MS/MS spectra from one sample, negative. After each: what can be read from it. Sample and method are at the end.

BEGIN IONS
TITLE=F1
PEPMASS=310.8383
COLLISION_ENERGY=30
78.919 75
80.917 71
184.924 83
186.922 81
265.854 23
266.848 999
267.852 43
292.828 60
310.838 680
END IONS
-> Likely inorganic or metal-containing ion.

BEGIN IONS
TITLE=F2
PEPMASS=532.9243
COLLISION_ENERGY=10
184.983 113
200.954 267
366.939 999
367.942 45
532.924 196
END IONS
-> Likely inorganic or metal-containing ion.

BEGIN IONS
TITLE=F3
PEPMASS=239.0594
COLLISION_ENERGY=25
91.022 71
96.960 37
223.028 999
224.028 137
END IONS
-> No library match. Ranked ion formulas (unconfirmed): C8H15O6S- (score 0.79, explains 74%); C11H12ClN2O2- (score 0.21, explains 51%). Top candidate: [M-H]- of C8H16O6S. If C8H15O6S-: fragments: 223.028 C7H11O6S-, 91.022 C3H7OS-.

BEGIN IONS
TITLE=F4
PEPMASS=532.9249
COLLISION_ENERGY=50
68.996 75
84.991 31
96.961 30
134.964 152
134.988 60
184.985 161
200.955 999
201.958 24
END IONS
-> Likely inorganic or metal-containing ion.

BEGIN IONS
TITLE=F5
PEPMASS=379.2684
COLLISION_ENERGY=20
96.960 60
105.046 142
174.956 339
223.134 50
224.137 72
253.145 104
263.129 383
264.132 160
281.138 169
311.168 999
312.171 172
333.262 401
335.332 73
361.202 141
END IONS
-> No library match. No confident formula. Neutral losses: CH2O2 to 333.262. Fragments with one fitting formula: 105.046 C6H5N2-.

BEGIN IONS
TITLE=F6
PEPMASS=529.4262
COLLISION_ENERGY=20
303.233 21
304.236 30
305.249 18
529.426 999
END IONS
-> C34H57O4-; most likely C34H58O4 as [M-H]-. No structure assigned. Class: Fatty Acyls.
Peaks: m/z 303.233 C20H31O2-; m/z 305.249 C20H33O2-; m/z 529.426 precursor
Structure candidates for C34H58O4 [M-H]-, most likely first: CCCCCC=CCC=CCC=CCC=CCCCC(=O)OC(CCCCCCCCCCC)CC(=O)O 0.18; CCC=CCC=CCC=CCC=CCCCCCCC(=O)OC(CCCCCC)CCCCCCC(=O)O 0.13; CCCCCC=CCC=CCC=CCC=CCCCC(=O)OC(CCCCCC)CCCCCCC(=O)O 0.12; CCCCCC=CCC=CCC=CCC=CCCCC(=O)OC(CCCCC)CCCCCCCC(=O)O 0.12; CCCCCC=CCC=CCC=CCC=CCCCC(=O)OC(CCCCCCC)CCCCCC(=O)O 0.10; something else 0.35

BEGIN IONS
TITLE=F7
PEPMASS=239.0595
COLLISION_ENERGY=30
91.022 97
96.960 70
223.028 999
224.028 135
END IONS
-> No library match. Ranked ion formulas (unconfirmed): C8H15O6S- (score 0.86, explains 78%). Top candidate: [M-H]- of C8H16O6S. If C8H15O6S-: peaks explained: 223.028 C7H11O6S-, 96.960 HO4S-, 91.022 C3H7OS-.

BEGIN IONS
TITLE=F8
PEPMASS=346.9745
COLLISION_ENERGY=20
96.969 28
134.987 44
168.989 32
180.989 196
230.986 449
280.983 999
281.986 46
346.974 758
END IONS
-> Likely inorganic or metal-containing ion.

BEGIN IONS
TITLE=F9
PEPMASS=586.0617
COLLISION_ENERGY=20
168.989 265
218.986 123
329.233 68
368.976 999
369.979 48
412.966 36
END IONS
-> Likely inorganic or metal-containing ion.

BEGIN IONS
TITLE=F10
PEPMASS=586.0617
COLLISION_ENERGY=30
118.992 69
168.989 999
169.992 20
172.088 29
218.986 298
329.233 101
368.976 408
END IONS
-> Likely inorganic or metal-containing ion.

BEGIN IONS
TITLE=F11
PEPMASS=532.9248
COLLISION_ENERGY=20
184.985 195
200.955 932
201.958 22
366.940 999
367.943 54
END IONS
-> Likely inorganic or metal-containing ion.

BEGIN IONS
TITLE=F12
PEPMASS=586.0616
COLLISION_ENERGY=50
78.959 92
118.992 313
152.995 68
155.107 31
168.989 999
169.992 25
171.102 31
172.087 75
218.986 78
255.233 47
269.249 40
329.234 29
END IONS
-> Likely inorganic or metal-containing ion. A better scan would help confirm this.

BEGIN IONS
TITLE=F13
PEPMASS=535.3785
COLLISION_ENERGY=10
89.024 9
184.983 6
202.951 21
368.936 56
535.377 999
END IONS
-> Ion formula probably C35H51O4-. A better scan would help confirm this.

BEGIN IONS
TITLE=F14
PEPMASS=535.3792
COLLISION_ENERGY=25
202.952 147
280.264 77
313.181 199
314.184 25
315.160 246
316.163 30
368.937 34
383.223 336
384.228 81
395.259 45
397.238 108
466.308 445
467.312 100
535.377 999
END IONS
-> Tentatively hyperforin, CC(C)=CCCC1(C)C(CC=C(C)C)CC2(CC=C(C)C)C(=O)C1(C(=O)C(C)C)C(=O)C(CC=C(C)C)=C2O or a related isomer (C35H52O4, [M-H]-).
Peaks: m/z 313.181 C20H25O3-; m/z 315.160 C19H23O4-; m/z 383.223 C24H31O4-; m/z 395.259 C26H35O3-; m/z 397.238 C25H33O4-; m/z 466.308 C30H42O4-•; m/z 535.377 precursor
Structure candidates for C35H52O4 [M-H]-, most likely first: hyperforin, CC(C)=CCCC1(C)C(CC=C(C)C)CC2(CC=C(C)C)C(=O)C1(C(=O)C(C)C)C(=O)C(CC=C(C)C)=C2O 0.10; something else 0.90

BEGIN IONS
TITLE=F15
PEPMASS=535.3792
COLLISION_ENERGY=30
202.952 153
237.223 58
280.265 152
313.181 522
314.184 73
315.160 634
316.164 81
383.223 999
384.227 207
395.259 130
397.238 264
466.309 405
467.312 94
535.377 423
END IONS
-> Tentatively hyperforin, CC(C)=CCCC1(C)C(CC=C(C)C)CC2(CC=C(C)C)C(=O)C1(C(=O)C(C)C)C(=O)C(CC=C(C)C)=C2O or a related isomer (C35H52O4, [M-H]-).
Peaks: m/z 237.223 C16H29O-; m/z 313.181 C20H25O3-; m/z 315.160 C19H23O4-; m/z 383.223 C24H31O4-; m/z 395.259 C26H35O3-; m/z 397.238 C25H33O4-; m/z 466.309 C30H42O4-•; m/z 535.377 precursor
Structure candidates for C35H52O4 [M-H]-, most likely first: hyperforin, CC(C)=CCCC1(C)C(CC=C(C)C)CC2(CC=C(C)C)C(=O)C1(C(=O)C(C)C)C(=O)C(CC=C(C)C)=C2O 0.10; something else 0.90

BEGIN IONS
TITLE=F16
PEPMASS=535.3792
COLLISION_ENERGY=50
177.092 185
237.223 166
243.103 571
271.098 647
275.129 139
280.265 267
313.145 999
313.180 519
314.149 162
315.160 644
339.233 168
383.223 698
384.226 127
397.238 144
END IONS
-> Ion formula probably C35H51O4-.
Peaks: m/z 177.092 C11H13O2-; m/z 237.223 C16H29O-; m/z 243.103 C15H15O3-; m/z 271.098 C16H15O4-; m/z 275.129 C16H19O4-; m/z 313.145 C19H21O4-; m/z 313.180 C20H25O3-; m/z 315.160 C19H23O4-; m/z 339.233 C23H31O2-; m/z 383.223 C24H31O4-; m/z 397.238 C25H33O4-
Structure candidates for C35H52O4 [M-H]-, most likely first: hyperforin, CC(C)=CCCC1(C)C(CC=C(C)C)CC2(CC=C(C)C)C(=O)C1(C(=O)C(C)C)C(=O)C(CC=C(C)C)=C2O 0.23; something else 0.77

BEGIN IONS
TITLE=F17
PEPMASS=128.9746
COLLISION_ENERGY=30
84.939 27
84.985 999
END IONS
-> Ion formula probably C5H2ClO2-. A better scan would help confirm this.
Peaks: m/z 84.985 C4H2Cl- (CO2 lost)

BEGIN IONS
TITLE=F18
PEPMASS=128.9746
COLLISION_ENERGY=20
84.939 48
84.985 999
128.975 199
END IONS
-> Ion formula probably C5H2ClO2-. A better scan would help confirm this.
Peaks: m/z 84.985 C4H2Cl- (CO2 lost); m/z 128.975 precursor

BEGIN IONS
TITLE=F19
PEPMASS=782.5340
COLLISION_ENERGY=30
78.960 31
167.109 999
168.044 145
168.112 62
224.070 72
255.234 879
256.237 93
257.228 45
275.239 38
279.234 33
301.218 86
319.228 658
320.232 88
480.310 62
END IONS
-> C43H77NO9P-; most likely C43H78NO9P as [M-H]-. No structure assigned. Class: Glycerophospholipids.
Peaks: m/z 301.218 C20H29O2-; m/z 319.228 C20H31O3-; m/z 480.310 C23H47NO7P-

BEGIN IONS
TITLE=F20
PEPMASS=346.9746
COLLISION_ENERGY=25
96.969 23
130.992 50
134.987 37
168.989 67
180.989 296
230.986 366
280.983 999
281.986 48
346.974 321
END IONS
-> Likely inorganic or metal-containing ion.

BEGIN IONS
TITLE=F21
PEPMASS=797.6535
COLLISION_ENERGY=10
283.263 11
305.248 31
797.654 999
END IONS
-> Probably SM 41:2;O2, C46H91N2O6P, as [M-H]-. A better scan would help confirm this.
Peaks: m/z 283.263 C18H35O2-; m/z 305.248 C20H33O2-; m/z 797.654 precursor

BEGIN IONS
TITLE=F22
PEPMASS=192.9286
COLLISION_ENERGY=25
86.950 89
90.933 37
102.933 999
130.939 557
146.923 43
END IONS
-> Likely inorganic or metal-containing ion.

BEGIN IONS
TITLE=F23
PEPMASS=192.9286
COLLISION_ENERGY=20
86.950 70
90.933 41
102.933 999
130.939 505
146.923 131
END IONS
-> Likely inorganic or metal-containing ion.

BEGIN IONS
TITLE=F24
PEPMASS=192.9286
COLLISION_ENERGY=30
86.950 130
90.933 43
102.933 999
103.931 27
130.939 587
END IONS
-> Likely inorganic or metal-containing ion.

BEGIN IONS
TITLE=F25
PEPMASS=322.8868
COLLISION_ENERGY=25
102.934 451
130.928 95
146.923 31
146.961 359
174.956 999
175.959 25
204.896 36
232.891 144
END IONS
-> Likely inorganic or metal-containing ion.

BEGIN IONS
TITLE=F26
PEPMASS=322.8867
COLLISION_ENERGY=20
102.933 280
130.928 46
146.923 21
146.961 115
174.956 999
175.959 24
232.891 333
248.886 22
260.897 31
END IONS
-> Likely inorganic or metal-containing ion.

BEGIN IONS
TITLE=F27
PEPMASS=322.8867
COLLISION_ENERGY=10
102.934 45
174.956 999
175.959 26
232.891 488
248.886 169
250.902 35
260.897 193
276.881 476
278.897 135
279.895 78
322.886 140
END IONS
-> Likely inorganic or metal-containing ion. A better scan would help confirm this.

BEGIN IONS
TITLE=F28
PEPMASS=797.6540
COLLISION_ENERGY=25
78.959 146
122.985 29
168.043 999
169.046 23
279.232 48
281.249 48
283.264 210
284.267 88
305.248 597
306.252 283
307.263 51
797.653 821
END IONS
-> Probably SM 41:2;O2, C46H91N2O6P, as [M-H]-.
Peaks: m/z 78.959 O3P-; m/z 168.043 C4H11NO4P-; m/z 279.232 C18H31O2-; m/z 281.249 C18H33O2-; m/z 283.264 C18H35O2-; m/z 305.248 C20H33O2-; m/z 307.263 C20H35O2-; m/z 797.653 precursor

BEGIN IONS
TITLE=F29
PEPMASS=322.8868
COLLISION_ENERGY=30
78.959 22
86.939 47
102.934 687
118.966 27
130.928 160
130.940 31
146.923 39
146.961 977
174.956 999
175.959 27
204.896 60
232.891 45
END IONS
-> Likely inorganic or metal-containing ion.

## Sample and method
Study organism: Homo sapiens
Study: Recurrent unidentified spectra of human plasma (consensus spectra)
